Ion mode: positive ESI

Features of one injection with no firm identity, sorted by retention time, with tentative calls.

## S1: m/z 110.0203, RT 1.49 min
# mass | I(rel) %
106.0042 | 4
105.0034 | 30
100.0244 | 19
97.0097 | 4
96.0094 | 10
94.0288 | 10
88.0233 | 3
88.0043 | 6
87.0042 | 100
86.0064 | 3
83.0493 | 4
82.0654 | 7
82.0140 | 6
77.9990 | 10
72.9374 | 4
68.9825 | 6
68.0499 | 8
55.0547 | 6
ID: Reads as magnesium adduct ion (MgC2H4N3O+).

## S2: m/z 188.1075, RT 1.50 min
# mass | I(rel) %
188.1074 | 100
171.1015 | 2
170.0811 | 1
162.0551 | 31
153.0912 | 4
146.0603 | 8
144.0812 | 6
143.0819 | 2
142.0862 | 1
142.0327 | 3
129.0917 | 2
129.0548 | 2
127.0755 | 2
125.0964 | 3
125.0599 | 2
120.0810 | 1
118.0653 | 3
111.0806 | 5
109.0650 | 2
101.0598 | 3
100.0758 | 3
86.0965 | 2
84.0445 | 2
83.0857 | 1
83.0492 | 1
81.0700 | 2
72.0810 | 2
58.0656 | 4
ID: Best ion formula, uncertain: C12H14NO+. A better scan would help confirm this.

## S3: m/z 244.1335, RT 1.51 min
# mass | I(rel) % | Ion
244.1334 | 100 | C15H18NO2+ precursor
230.1134 | 5 | 
229.1100 | 28 | C14H15NO2+•
225.0445 | 2 | 
222.2496 | 2 | 
221.9309 | 4 | 
214.0866 | 7 | C13H12NO2+ (loss of C2H6)
181.0979 | 7 | 
173.2035 | 3 | 
169.0865 | 4 | 
149.1078 | 13 | 
129.0996 | 3 | 
125.0600 | 3 | C7H9O2+
120.0812 | 13 | C8H10N+
115.1092 | 3 | 
102.0917 | 3 | C5H12NO+
98.0601 | 6 | C5H8NO+
97.1344 | 2 | 
90.9768 | 4 | 
86.0965 | 10 | C5H12N+
84.0444 | 3 | C4H6NO+
73.9097 | 2 | 
72.0810 | 3 | C4H10N+
70.0655 | 16 | C4H8N+
57.0703 | 2 | C4H9+
54.0061 | 2 | 
ID: Best ion formula, uncertain: C15H18NO2+.

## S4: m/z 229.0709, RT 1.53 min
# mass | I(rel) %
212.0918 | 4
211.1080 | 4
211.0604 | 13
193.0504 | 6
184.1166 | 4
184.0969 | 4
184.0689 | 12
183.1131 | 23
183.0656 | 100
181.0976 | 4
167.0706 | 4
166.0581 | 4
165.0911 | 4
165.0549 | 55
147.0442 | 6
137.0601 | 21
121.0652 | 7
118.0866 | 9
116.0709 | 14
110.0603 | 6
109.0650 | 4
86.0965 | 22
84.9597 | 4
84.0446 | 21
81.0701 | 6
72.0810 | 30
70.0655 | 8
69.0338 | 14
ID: Losses from the precursor: H2O to 211.0604, CH2O2 to 183.0656, CH2O2 + H2O to 165.0549. By mass alone: 137.0601 C8H9O2+, 121.0652 C8H9O+, 110.0603 C6H8NO+, 84.0446 C4H6NO+, 81.0701 C6H9+, 70.0655 C4H8N+, 69.0338 C4H5O+. Possible markers: 84.0446 (glutamate or glutamine fragment).

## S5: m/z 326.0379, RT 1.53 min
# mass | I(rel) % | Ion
326.0380 | 100 | C11H12N5O3S2+ precursor
309.0308 | 13 | 
308.0271 | 71 | C11H10N5O2S2+ (loss of H2O)
295.0187 | 12 | C10H9N5O2S2+•
279.9961 | 11 | C9H6N5O2S2+ (loss of C2H6O)
261.0320 | 40 | C10H7N5O2S+•
260.0236 | 35 | C10H6N5O2S+ (loss of CH6OS)
247.1189 | 38 | 
246.0445 | 13 | C10H8N5OS+ (loss of CH4O2S)
237.2958 | 7 | 
236.9690 | 9 | 
234.0436 | 8 | 
233.0366 | 50 | C9H7N5OS+•
232.0288 | 18 | C9H6N5OS+ (loss of C2H6O2S)
210.1731 | 6 | 
209.1811 | 6 | 
198.8522 | 7 | 
165.0548 | 9 | 
162.0110 | 8 | 
134.0473 | 8 | C7H6N2O+•
89.0596 | 6 | 
76.0664 | 6 | 
55.0253 | 5 | 
54.0335 | 5 | C3H4N+
ID: [M+H]+ of C11H11N5O3S2, probably Urothion, CSc1c(C(O)CO)sc2nc3nc(N)[nH]c(=O)c3nc12. A better scan would help confirm this.
Structure candidates for C11H11N5O3S2 [M+H]+, most likely first: Urothion, CSc1c(C(O)CO)sc2nc3nc(N)[nH]c(=O)c3nc12 72% | other 28%

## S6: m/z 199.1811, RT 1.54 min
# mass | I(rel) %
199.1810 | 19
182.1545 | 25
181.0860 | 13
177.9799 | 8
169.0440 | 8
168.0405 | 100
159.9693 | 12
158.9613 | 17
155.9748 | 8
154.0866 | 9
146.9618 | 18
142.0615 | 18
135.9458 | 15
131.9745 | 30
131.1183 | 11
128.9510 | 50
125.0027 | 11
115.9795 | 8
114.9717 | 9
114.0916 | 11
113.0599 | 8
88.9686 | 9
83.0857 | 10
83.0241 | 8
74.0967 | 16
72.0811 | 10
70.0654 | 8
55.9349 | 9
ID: Best ion formula, uncertain: C11H23N2O+. The call may need more than this one scan. Much of the strong signal is not assigned to this ion.

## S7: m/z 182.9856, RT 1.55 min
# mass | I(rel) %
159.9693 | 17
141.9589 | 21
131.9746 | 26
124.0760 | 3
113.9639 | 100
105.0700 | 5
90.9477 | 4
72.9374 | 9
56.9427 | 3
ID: Likely inorganic or metal-containing ion.

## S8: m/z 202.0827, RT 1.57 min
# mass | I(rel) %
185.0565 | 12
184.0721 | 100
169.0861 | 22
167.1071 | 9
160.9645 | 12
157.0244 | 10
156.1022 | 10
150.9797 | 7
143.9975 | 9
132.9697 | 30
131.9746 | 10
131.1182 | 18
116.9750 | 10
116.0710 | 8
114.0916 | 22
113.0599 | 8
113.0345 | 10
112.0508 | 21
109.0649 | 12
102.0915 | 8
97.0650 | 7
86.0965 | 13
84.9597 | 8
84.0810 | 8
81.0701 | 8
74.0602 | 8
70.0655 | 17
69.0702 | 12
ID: Losses from the precursor: NH3 to 185.0565, H2O to 184.0721. By mass alone: 116.0710 C5H10NO2+, 114.0916 C6H12NO+, 113.0599 C6H9O2+, 113.0345 C4H5N2O2+, 112.0508 C4H6N3O+, 109.0649 C7H9O+, 102.0915 C5H12NO+, 97.0650 C6H9O+, 84.0810 C5H10N+, 81.0701 C6H9+, 74.0602 C3H8NO+, 70.0655 C4H8N+, 69.0702 C5H9+. Possible markers: 70.0655 (proline immonium).

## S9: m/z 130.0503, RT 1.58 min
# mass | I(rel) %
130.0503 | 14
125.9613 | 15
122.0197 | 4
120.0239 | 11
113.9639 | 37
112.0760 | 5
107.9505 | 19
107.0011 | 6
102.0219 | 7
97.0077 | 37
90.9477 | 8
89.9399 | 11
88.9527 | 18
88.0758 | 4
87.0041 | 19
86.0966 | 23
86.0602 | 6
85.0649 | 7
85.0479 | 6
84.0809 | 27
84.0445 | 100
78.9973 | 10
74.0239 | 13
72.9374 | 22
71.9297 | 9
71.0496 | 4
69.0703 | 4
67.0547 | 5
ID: C5H8NO3+; most likely C5H7NO3 as [M+H]+. No structure assigned. Much of the strong signal is not assigned to this ion.

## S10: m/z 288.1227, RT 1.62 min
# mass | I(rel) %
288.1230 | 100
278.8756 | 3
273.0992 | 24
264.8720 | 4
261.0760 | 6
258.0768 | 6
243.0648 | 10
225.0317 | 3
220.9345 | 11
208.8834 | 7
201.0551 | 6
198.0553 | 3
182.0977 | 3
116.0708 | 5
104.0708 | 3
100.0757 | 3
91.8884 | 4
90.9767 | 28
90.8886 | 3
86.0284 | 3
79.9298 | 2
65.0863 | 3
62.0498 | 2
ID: Best ion formula, uncertain: C16H18NO4+. A better scan would help confirm this.

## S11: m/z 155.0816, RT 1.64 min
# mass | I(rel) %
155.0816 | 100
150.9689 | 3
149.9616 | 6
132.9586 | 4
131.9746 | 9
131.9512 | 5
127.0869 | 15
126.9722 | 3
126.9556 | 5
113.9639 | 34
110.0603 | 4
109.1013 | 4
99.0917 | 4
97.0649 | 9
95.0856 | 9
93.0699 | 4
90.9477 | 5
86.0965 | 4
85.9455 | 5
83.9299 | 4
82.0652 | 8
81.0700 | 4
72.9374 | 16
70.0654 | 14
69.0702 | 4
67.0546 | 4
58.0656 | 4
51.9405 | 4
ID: C7H11N2O2+; most likely C7H10N2O2 as [M+H]+. No structure assigned.

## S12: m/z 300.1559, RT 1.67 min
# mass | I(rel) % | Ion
225.1237 | 11 | C11H17N2O3+ (loss of C2H5NO2)
198.1325 | 12 | 
197.1290 | 100 | C10H17N2O2+
169.1336 | 3 | 
129.0662 | 34 | C5H9N2O2+
89.0597 | 8 | C4H9O2+
87.0998 | 3 | 
86.0966 | 46 | C5H12N+
84.0445 | 17 | C4H6NO+
76.0396 | 10 | C2H6NO2+
69.0702 | 5 | C5H9+
ID: C13H22N3O5+; most likely C13H21N3O5 as [M+H]+. No structure assigned.

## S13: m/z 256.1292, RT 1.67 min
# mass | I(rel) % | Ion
256.1294 | 31 | C11H18N3O4+ precursor
239.1493 | 7 | 
211.1081 | 21 | C10H15N2O3+ (loss of CH3NO)
167.0813 | 3 | 
139.0869 | 9 | C7H11N2O+
133.0863 | 3 | 
98.0965 | 9 | C6H12N+
89.0598 | 9 | C4H9O2+
71.0688 | 6 | 
70.0654 | 100 | C4H8N+
ID: Best ion formula, uncertain: C11H18N3O4+.

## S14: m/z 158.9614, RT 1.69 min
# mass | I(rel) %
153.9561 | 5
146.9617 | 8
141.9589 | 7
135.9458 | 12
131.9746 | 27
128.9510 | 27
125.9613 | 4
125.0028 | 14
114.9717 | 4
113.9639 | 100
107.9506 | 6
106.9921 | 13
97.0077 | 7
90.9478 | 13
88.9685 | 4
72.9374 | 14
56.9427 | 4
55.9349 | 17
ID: Likely inorganic or metal-containing ion.

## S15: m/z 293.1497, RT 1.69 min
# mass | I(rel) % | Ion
293.1494 | 100 | C15H21N2O4+ precursor
255.9960 | 4 | 
166.0866 | 4 | C9H12NO2+
152.1073 | 6 | C9H14NO+
136.0762 | 13 | C8H10NO+
127.9710 | 4 | 
120.0811 | 5 | C8H10N+
116.0708 | 25 | C5H10NO2+
114.0552 | 47 | C5H8NO2+
103.8516 | 4 | 
96.0445 | 31 | C5H6NO+
90.9767 | 16 | 
84.0444 | 4 | C4H6NO+
83.0494 | 9 | C5H7O+
81.0816 | 4 | 
80.9481 | 7 | 
70.0655 | 35 | C4H8N+
61.0207 | 3 | 
ID: C15H21N2O4+; most likely C15H20N2O4 as [M+H]+. No structure assigned. Class: Carboxylic acids and derivatives. A better scan would help confirm this.

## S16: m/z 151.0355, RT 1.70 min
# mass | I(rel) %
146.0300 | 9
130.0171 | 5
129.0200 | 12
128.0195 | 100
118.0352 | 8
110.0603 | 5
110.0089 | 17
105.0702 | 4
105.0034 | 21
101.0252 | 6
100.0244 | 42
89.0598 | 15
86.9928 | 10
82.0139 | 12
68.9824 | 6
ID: Reads as magnesium adduct ion (MgC5H7N2O2+).

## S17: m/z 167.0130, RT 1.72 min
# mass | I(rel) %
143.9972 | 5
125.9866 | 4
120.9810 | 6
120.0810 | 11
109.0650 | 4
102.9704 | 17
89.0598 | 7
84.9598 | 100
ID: Likely inorganic or metal-containing ion.

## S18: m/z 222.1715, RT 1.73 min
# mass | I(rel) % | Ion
222.1715 | 59 | C11H20N5+ precursor
205.1453 | 5 | C11H17N4+ (loss of NH3)
200.9729 | 20 | 
182.9621 | 5 | 
177.9568 | 5 | 
174.9935 | 4 | 
164.1263 | 11 | 
163.1231 | 100 | C10H15N2+ (loss of CH5N3)
159.9693 | 7 | 
159.9461 | 5 | 
156.9829 | 5 | 
155.9749 | 20 | 
149.0237 | 6 | 
141.9591 | 14 | 
137.9647 | 10 | 
121.0652 | 3 | 
114.9485 | 3 | 
113.9640 | 15 | 
93.0700 | 3 | 
73.0287 | 5 | 
58.0657 | 3 | 
ID: C11H20N5+; most likely C11H19N5 as [M+H]+. No structure assigned.

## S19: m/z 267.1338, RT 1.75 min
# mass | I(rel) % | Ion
267.1340 | 100 | C13H19N2O4+ precursor
250.1072 | 8 | C13H16NO4+ (loss of NH3)
221.1285 | 36 | C12H17N2O2+ (loss of CH2O2)
200.1245 | 5 | 
180.1211 | 6 | 
166.0621 | 5 | C9H10O3+•
137.8903 | 5 | 
96.0444 | 8 | C5H6NO+
80.1068 | 5 | 
79.9841 | 4 | 
73.0288 | 5 | C3H5O2+
56.9206 | 4 | 
ID: C13H19N2O4+; most likely C13H18N2O4 as [M+H]+. No structure assigned.
